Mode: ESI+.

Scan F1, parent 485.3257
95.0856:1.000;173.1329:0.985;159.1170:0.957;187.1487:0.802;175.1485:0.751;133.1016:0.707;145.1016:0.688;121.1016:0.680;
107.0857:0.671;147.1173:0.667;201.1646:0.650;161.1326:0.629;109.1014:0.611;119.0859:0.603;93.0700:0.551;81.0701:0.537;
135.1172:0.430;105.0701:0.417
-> Small ions: 173.1329 C13H17+, 161.1326 C12H17+, 159.1170 C12H15+, 147.1173 C11H15+, 145.1016 C11H13+, 135.1172 C10H15+, 133.1016 C10H13+, 121.1016 C9H13+, 119.0859 C9H11+, 109.1014 C8H13+, 107.0857 C8H11+, 105.0701 C8H9+, 95.0856 C7H11+, 93.0700 C7H9+, 81.0701 C6H9+. No formula scored well. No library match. RT 4.3 min.

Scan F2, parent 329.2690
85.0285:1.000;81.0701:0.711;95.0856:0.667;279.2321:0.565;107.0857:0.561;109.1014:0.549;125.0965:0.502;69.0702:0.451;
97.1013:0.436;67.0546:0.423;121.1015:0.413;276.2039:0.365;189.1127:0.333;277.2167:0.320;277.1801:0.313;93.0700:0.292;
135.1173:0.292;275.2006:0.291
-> C19H37O4+; most likely C19H36O4 as [M+H]+. No structure assigned. RT 4.4 min.
Peaks:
  67.0546: C5H7+
  69.0702: C5H9+
  81.0701: C6H9+
  85.0285: C4H5O2+
  93.0700: C7H9+
  95.0856: C7H11+
  97.1013: C7H13+
  107.0857: C8H11+
  109.1014: C8H13+
  121.1015: C9H13+
  125.0965: C8H13O+
  135.1173: C10H15+
  189.1127: C9H17O4+
  277.2167: C18H29O2+ (loss of CH8O2)
  279.2321: C18H31O2+ (loss of CH6O2)

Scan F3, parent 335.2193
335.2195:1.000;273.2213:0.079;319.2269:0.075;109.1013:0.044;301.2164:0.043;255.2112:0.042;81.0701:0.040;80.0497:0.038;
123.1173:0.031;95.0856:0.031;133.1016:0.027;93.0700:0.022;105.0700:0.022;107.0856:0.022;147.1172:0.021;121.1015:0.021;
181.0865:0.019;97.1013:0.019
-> Ion formula C18H32NaO4+; adduct and structure open. This ion alone may not settle the call. RT 4.4 min.
Peaks:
  81.0701: C6H9+
  93.0700: C7H9+
  95.0856: C7H11+
  97.1013: C7H13+
  105.0700: C8H9+
  107.0856: C8H11+
  109.1013: C8H13+
  121.1015: C9H13+
  123.1173: C9H15+
  133.1016: C10H13+
  147.1172: C11H15+
  181.0865: C10H13O3+
  335.2195: C18H32NaO4+ precursor

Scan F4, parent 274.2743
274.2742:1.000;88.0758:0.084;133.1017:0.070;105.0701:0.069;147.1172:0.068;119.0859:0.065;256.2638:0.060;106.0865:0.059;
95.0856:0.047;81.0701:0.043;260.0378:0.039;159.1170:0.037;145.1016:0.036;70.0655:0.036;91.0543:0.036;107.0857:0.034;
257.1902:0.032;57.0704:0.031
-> Ion formula C16H36NO2+; adduct and structure open. RT 4.5 min.

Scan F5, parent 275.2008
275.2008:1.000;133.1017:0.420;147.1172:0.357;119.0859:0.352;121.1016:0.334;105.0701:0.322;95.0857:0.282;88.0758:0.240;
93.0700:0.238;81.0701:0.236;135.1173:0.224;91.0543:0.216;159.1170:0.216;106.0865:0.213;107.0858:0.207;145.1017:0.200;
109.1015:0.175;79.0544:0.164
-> Small ions: 159.1170 C12H15+, 147.1172 C11H15+, 145.1017 C11H13+, 135.1173 C10H15+, 133.1017 C10H13+, 121.1016 C9H13+, 119.0859 C9H11+, 109.1015 C8H13+, 107.0858 C8H11+, 105.0701 C8H9+, 95.0857 C7H11+, 93.0700 C7H9+, 91.0543 C7H7+, 81.0701 C6H9+, 79.0544 C6H7+. No formula scored well. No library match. RT 4.5 min.

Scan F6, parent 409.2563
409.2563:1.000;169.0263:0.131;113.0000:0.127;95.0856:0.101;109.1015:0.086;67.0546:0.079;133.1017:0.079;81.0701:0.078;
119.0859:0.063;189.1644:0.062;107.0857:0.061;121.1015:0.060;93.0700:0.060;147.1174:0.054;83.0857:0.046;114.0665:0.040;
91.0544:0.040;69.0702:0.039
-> Small ions: 147.1174 C11H15+, 133.1017 C10H13+, 121.1015 C9H13+, 119.0859 C9H11+, 114.0665 C4H8N3O+, 109.1015 C8H13+, 107.0857 C8H11+, 95.0856 C7H11+, 93.0700 C7H9+, 91.0544 C7H7+, 83.0857 C6H11+, 81.0701 C6H9+, 69.0702 C5H9+, 67.0546 C5H7+. No formula scored well. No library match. RT 4.5 min.

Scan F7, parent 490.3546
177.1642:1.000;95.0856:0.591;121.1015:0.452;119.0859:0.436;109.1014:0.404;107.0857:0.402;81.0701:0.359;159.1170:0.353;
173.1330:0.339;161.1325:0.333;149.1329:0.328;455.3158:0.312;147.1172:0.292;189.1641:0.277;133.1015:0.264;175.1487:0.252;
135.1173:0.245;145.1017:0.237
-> C29H48NO5+; most likely C29H44O5 as [M+NH4]+. No structure assigned. RT 4.5 min.
Peaks:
  81.0701: C6H9+
  95.0856: C7H11+
  107.0857: C8H11+
  109.1014: C8H13+
  119.0859: C9H11+
  121.1015: C9H13+
  133.1015: C10H13+
  135.1173: C10H15+
  145.1017: C11H13+
  147.1172: C11H15+
  149.1329: C11H17+
  159.1170: C12H15+
  161.1325: C12H17+
  173.1330: C13H17+
  175.1487: C13H19+
  177.1642: C13H21+
  189.1641: C14H21+
  455.3158: C29H43O4+ (loss of H2O + NH3)

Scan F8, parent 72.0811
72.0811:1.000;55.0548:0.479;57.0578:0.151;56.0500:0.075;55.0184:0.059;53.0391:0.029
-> Ion formula C4H10N+; adduct and structure open. May be an in-source fragment. RT 4.6 min.
Peaks:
  55.0548: C4H7+ (loss of NH3)
  56.0500: C3H6N+ (loss of CH4)
  72.0811: C4H10N+ precursor

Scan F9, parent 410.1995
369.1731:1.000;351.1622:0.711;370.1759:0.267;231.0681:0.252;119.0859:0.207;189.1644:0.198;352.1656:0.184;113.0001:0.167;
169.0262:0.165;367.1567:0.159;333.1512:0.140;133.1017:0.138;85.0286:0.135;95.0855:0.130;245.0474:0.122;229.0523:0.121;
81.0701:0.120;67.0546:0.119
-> Small ions: 133.1017 C10H13+, 119.0859 C9H11+, 95.0855 C7H11+, 85.0286 C4H5O2+, 81.0701 C6H9+, 67.0546 C5H7+. No formula scored well. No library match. RT 4.7 min.

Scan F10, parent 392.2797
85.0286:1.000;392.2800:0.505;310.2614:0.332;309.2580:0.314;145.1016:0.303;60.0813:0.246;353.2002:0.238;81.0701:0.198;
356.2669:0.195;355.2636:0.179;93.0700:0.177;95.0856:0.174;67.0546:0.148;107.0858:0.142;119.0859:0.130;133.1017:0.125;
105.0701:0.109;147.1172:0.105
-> Tentative composition C23H38NO4+. This ion alone may not settle the call. RT 4.7 min.
Peaks:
  60.0813: C3H10N+
  67.0546: C5H7+
  81.0701: C6H9+
  85.0286: C4H5O2+
  93.0700: C7H9+
  95.0856: C7H11+
  105.0701: C8H9+
  107.0858: C8H11+
  119.0859: C9H11+
  133.1017: C10H13+
  145.1016: C11H13+
  147.1172: C11H15+
  392.2800: C23H38NO4+ precursor

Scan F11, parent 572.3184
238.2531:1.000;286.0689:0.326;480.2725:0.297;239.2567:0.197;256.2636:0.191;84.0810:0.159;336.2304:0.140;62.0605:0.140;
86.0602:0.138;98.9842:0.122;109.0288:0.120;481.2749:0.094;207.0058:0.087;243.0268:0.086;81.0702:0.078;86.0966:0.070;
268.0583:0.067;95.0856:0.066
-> Small ions: 109.0288 C6H5O2+, 95.0856 C7H11+, 86.0966 C5H12N+, 86.0602 C4H8NO+, 84.0810 C5H10N+, 81.0702 C6H9+, 62.0605 C2H8NO+. No formula scored well. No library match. RT 4.9 min.

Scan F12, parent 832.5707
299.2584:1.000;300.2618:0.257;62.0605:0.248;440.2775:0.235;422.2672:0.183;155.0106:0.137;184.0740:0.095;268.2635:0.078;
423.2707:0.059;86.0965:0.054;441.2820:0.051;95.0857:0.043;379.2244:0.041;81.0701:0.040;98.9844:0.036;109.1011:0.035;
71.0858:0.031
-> Small ions: 86.0965 C5H12N+, 62.0605 C2H8NO+. No formula scored well. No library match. RT 5.0 min.

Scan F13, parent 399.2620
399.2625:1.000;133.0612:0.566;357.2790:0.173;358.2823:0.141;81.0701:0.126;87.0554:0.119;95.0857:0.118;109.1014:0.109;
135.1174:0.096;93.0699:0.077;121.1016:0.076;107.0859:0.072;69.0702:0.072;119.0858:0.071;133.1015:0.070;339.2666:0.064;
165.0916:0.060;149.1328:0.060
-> Small ions: 165.0916 C10H13O2+, 149.1328 C11H17+, 135.1174 C10H15+, 133.1015 C10H13+, 121.1016 C9H13+, 119.0858 C9H11+, 109.1014 C8H13+, 107.0859 C8H11+, 95.0857 C7H11+, 93.0699 C7H9+, 87.0554 C3H7N2O+, 81.0701 C6H9+, 69.0702 C5H9+. No formula scored well. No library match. RT 5.0 min.

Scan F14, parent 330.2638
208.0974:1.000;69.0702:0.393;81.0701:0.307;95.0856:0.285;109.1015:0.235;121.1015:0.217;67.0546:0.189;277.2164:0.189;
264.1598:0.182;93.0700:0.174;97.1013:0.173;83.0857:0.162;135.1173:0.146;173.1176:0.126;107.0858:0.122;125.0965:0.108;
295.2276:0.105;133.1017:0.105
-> C18H36NO4+; most likely C18H32O4 as [M+NH4]+. No structure assigned. RT 5.0 min.
Peaks:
  67.0546: C5H7+
  69.0702: C5H9+
  81.0701: C6H9+
  83.0857: C6H11+
  93.0700: C7H9+
  95.0856: C7H11+
  97.1013: C7H13+
  107.0858: C8H11+
  109.1015: C8H13+
  121.1015: C9H13+
  125.0965: C8H13O+
  133.1017: C10H13+
  135.1173: C10H15+
  173.1176: C9H17O3+
  277.2164: C18H29O2+ (loss of 2 H2O + NH3)
  295.2276: C18H31O3+ (loss of H2O + NH3)

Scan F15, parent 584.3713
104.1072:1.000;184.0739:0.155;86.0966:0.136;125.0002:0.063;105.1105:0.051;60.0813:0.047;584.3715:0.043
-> Tentative composition C31H55NO7P+. Likely class: Glycerophospholipids. RT 5.0 min.
Peaks:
  60.0813: C3H10N+
  86.0966: C5H12N+
  104.1072: C5H14NO+
  125.0002: C2H6O4P+
  184.0739: C5H15NO4P+
  584.3715: C31H55NO7P+ precursor

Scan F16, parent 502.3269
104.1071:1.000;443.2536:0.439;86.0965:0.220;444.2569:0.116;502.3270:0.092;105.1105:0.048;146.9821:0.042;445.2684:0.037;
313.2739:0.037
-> C24H50NNaO6P+; most likely C24H50NO6P as [M+Na]+. No structure assigned. Likely class: Glycerophospholipids. RT 5.2 min.
Peaks:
  86.0965: C5H12N+
  104.1071: C5H14NO+
  146.9821: C2H5NaO4P+
  443.2536: C21H41NaO6P+ (loss of C3H9N)
  502.3270: C24H50NNaO6P+ precursor

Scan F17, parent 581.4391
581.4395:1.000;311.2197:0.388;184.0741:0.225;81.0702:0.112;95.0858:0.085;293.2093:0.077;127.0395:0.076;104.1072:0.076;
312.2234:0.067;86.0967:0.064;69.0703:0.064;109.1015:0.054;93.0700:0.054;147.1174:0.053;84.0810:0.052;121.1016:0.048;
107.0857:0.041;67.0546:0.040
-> Small ions: 147.1174 C11H15+, 127.0395 C6H7O3+, 121.1016 C9H13+, 109.1015 C8H13+, 107.0857 C8H11+, 104.1072 C5H14NO+, 95.0858 C7H11+, 93.0700 C7H9+, 86.0967 C5H12N+, 84.0810 C5H10N+, 81.0702 C6H9+, 69.0703 C5H9+, 67.0546 C5H7+. No formula scored well. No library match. RT 5.2 min.

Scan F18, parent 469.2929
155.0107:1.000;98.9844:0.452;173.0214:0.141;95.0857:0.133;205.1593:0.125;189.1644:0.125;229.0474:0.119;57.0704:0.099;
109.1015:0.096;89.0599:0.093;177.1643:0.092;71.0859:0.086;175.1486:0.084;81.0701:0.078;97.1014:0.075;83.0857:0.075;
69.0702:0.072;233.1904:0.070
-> A weak lead: LPG O-16:1, C22H45O8P, [M+H]+. RT 5.3 min.
Peaks:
  57.0704: C4H9+
  69.0702: C5H9+
  71.0859: C5H11+
  81.0701: C6H9+
  83.0857: C6H11+
  89.0599: C4H9O2+
  95.0857: C7H11+
  97.1014: C7H13+
  98.9844: H4O4P+
  109.1015: C8H13+
  155.0107: C3H8O5P+
  173.0214: C3H10O6P+
  175.1486: C13H19+
  177.1643: C13H21+
  189.1644: C14H21+
  205.1593: C14H21O+
  229.0474: C6H14O7P+
  233.1904: C16H25O+

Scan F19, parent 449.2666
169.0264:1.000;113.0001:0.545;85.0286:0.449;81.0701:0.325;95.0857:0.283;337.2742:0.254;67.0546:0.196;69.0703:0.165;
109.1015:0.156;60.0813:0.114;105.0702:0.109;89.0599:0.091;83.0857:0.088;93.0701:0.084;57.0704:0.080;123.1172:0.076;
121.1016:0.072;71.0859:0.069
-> [M+H]+ of C22H41O7P; a weak lead is CCCCCC=CCC=CCCCCCCCC(=O)OCC(O)COP(=O)(O)OC or something close to it. RT 5.3 min.
Chance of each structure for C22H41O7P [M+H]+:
  CCCCCC=CCC=CCCCCCCCC(=O)OCC(O)COP(=O)(O)OC 50%
  CCCCCC=CCC=CCCCCCCCC(=O)OC(CO)COP(=O)(O)OC (in silico) 4%
  other 46%
Peaks:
  57.0704: C4H9+
  67.0546: C5H7+
  69.0703: C5H9+
  71.0859: C5H11+
  81.0701: C6H9+
  83.0857: C6H11+
  85.0286: C4H5O2+
  89.0599: C4H9O2+
  93.0701: C7H9+
  95.0857: C7H11+
  105.0702: C8H9+
  109.1015: C8H13+
  113.0001: CH6O4P+
  121.1016: C9H13+
  123.1172: C9H15+
  169.0264: C4H10O5P+
  337.2742: C21H37O3+

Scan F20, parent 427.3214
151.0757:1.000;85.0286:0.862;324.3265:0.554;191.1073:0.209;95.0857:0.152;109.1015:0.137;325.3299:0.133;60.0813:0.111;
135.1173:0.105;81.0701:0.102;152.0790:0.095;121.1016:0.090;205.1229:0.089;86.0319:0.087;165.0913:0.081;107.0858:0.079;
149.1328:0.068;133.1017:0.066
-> C28H43O3+; most likely C28H42O3 as [M+H]+. No structure assigned. RT 5.4 min.
Peaks:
  81.0701: C6H9+
  85.0286: C4H5O2+
  95.0857: C7H11+
  107.0858: C8H11+
  109.1015: C8H13+
  121.1016: C9H13+
  133.1017: C10H13+
  135.1173: C10H15+
  149.1328: C11H17+
  151.0757: C9H11O2+
  165.0913: C10H13O2+
  191.1073: C12H15O2+
  205.1229: C13H17O2+

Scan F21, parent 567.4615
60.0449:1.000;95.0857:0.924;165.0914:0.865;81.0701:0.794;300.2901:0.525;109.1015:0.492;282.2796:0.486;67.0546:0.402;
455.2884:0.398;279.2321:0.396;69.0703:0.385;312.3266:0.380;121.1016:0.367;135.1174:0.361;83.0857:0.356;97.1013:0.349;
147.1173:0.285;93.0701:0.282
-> Small ions: 147.1173 C11H15+, 135.1174 C10H15+, 121.1016 C9H13+, 109.1015 C8H13+, 97.1013 C7H13+, 95.0857 C7H11+, 93.0701 C7H9+, 83.0857 C6H11+, 81.0701 C6H9+, 69.0703 C5H9+, 67.0546 C5H7+, 60.0449 C2H6NO+. No formula scored well. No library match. RT 5.5 min.

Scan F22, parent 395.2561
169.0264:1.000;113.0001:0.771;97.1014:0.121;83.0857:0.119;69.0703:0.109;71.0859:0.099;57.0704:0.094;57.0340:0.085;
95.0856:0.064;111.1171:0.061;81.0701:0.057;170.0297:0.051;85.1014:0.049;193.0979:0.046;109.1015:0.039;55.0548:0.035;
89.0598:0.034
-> Ranked ion formulas (unconfirmed): C19H40O6P+ (90% of fragment height); C24H36NaO3+ (88% of fragment height). If right, neutral C19H39O6P, [M+H]+. Assuming C19H40O6P+: assigned ions: 169.0264 C4H10O5P+, 113.0001 CH6O4P+, 111.1171 C8H15+, 97.1014 C7H13+, 95.0856 C7H11+, 85.1014 C6H13+, 83.0857 C6H11+, 81.0701 C6H9+, 71.0859 C5H11+, 69.0703 C5H9+, 57.0704 C4H9+, 57.0340 C3H5O+. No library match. RT 5.5 min.

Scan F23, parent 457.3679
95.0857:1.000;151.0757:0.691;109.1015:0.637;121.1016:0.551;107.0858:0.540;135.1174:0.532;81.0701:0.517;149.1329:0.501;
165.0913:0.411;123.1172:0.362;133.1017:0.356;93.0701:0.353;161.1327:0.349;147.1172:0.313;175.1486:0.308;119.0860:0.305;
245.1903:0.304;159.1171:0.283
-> Small ions: 161.1327 C12H17+, 159.1171 C12H15+, 149.1329 C11H17+, 147.1172 C11H15+, 135.1174 C10H15+, 133.1017 C10H13+, 123.1172 C9H15+, 121.1016 C9H13+, 119.0860 C9H11+, 109.1015 C8H13+, 107.0858 C8H11+, 95.0857 C7H11+, 93.0701 C7H9+, 81.0701 C6H9+. No formula scored well. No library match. RT 5.5 min.

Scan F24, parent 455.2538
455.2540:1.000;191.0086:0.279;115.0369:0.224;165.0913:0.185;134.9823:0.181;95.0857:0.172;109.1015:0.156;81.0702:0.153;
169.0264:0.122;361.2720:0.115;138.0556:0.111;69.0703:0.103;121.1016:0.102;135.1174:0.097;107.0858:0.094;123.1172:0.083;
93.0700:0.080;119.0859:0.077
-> Small ions: 138.0556 C7H8NO2+, 135.1174 C10H15+, 123.1172 C9H15+, 121.1016 C9H13+, 119.0859 C9H11+, 109.1015 C8H13+, 107.0858 C8H11+, 95.0857 C7H11+, 93.0700 C7H9+, 81.0702 C6H9+, 69.0703 C5H9+. No formula scored well. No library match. RT 5.6 min.

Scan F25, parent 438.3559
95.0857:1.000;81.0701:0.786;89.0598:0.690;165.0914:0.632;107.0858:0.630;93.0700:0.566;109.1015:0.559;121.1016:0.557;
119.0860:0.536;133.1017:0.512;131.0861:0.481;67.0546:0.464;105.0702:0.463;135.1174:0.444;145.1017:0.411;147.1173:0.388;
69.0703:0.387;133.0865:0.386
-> Small ions: 147.1173 C11H15+, 145.1017 C11H13+, 135.1174 C10H15+, 133.1017 C10H13+, 133.0865 C6H13O3+, 131.0861 C10H11+, 121.1016 C9H13+, 119.0860 C9H11+, 109.1015 C8H13+, 107.0858 C8H11+, 105.0702 C8H9+, 95.0857 C7H11+, 93.0700 C7H9+, 89.0598 C4H9O2+, 81.0701 C6H9+, 69.0703 C5H9+, 67.0546 C5H7+. No formula scored well. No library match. RT 5.6 min.

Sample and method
Sample origin: Mus musculus
Mass spectrometer: Q Exactive
Study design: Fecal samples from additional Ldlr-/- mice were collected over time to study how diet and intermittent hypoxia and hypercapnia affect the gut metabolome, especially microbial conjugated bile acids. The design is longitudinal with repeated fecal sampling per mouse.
This injection: material: feces
Study: ApoE hypoxia additional mice for 3D mouse manuscript
